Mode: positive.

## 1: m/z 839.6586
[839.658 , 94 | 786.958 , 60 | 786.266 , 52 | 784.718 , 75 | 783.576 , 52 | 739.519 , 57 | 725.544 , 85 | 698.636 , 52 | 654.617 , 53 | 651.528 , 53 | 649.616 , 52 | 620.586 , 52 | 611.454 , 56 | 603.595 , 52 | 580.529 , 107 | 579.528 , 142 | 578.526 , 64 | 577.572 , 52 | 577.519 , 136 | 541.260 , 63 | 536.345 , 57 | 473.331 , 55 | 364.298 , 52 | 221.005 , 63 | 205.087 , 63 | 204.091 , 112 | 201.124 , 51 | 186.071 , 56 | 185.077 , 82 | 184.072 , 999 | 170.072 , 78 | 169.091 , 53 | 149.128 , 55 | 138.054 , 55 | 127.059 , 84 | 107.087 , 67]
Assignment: Fragments: 725.544 C42H78O7P+, 580.529 C36H70NO4+, 578.526 C33H73NO4P+. Ion formula probably C48H92N2O7P+. Confidence 0.75. Retention 487 s.

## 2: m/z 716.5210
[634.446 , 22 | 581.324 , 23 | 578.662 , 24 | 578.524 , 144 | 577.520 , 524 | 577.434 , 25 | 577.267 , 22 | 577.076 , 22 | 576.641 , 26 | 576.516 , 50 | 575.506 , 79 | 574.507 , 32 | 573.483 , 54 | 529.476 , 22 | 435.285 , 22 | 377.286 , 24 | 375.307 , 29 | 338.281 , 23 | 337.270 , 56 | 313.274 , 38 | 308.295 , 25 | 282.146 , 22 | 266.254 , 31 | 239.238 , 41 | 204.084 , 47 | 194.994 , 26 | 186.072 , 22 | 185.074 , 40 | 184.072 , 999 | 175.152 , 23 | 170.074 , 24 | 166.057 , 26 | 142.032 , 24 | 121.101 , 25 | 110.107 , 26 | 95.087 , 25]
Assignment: Ion formula probably C39H75NO8P+. Likely class: Glycerophospholipids. Confidence 0.82. Retention 502 s.

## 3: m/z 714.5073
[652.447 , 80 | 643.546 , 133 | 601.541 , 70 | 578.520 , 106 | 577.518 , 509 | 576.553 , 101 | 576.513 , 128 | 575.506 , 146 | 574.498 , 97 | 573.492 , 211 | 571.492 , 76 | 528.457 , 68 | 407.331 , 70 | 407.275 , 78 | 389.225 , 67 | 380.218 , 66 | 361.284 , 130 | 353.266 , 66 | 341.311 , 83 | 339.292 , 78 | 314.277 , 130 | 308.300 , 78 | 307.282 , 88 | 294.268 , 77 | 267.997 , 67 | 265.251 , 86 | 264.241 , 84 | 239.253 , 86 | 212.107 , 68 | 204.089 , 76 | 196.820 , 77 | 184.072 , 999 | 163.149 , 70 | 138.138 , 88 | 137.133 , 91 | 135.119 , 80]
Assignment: Neutral losses: C2H8NO4P to 573.492. Low-mass fragments fit 137.133 C10H17+. Retention 504 s.

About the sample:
MS platform: maXis
Run type: blank
Dataset: WinCF pH Experiment Dec 2015
Keywords: Cystic Fibrosis
Repository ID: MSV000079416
